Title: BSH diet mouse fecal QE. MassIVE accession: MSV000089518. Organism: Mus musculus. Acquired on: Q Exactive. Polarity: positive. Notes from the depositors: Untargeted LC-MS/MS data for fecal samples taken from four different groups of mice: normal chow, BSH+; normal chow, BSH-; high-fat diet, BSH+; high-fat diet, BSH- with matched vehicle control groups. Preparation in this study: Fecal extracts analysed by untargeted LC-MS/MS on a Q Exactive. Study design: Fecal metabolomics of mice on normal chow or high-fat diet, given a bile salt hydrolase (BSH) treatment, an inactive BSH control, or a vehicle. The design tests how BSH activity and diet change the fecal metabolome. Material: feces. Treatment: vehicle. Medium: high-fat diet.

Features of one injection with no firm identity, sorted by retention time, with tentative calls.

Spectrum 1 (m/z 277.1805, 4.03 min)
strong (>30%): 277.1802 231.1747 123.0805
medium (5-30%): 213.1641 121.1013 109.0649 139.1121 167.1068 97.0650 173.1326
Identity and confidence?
[M+H]+ of C17H24O3; best candidate, uncertain: 13-Keto-8(14)-Podocarpen-18-oic acid, CC1(C(=O)O)CCCC2(C)C3CCC(=O)C=C3CCC12. (p = 0.61).
Chance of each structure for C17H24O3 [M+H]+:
  13-Keto-8(14)-Podocarpen-18-oic acid, CC1(C(=O)O)CCCC2(C)C3CCC(=O)C=C3CCC12 (0.61)
  CC1(C(=O)O)CCC2C(CCC3=CC(=O)CCC32C)C1 (0.04)
  CC(C)=C1CC(C)(C(=O)O)C23CCCC12CC(=O)CC3 (0.03)
  none of these (0.32)
Annotated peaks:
  277.1802: C17H25O3+ (precursor)
  231.1747: C16H23O+ (loss of CH2O2)
  213.1641: C16H21+ (loss of CH2O2 + H2O)
  173.1326: C13H17+ (loss of C4H8O3)
  167.1068: C10H15O2+ (loss of C7H10O)
  139.1121: C9H15O+ (loss of C8H10O2)
  123.0805: C8H11O+ (loss of C9H14O2)
  121.1013: C9H13+ (loss of C8H12O3)
  109.0649: C7H9O+ (loss of C10H16O2)
  97.0650: C6H9O+ (loss of C11H16O2)

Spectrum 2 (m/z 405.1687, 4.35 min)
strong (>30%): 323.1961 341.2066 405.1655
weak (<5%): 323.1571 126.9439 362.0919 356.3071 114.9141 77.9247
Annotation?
Tentative formulas, best first: C19H34O3PS2+, score 0.10. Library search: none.

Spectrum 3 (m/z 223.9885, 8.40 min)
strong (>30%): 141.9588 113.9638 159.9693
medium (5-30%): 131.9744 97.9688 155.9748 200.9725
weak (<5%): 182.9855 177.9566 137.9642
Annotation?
Reads as inorganic or metal-containing ion. (p = 0.80)
